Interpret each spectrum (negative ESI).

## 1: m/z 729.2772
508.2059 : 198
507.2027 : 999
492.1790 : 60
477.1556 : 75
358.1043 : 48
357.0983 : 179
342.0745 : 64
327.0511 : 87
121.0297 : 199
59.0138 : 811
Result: Fragments with one fitting formula: 59.0138 C2H3O2-. Tentative formulas, best first: C38H41N4O11- (96% of fragment height). CE 27.5.

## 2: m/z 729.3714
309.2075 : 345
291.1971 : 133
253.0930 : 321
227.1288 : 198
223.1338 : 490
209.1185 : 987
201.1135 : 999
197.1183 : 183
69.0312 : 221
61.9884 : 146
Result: Tentative formulas, best first: C37H53N4O11- (86% of fragment height). CE 27.5.

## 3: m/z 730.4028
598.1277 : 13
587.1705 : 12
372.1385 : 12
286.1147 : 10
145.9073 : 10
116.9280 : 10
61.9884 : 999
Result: Tentative formulas, best first: C36H60NO14- (74% of fragment height). CE 27.5.

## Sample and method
Source given for the study: Schisandra chinensis
Acquired on: Q Exactive
Data set: Reference metabolome of Schisandra chinensis, several tissues, redundant spectra removed
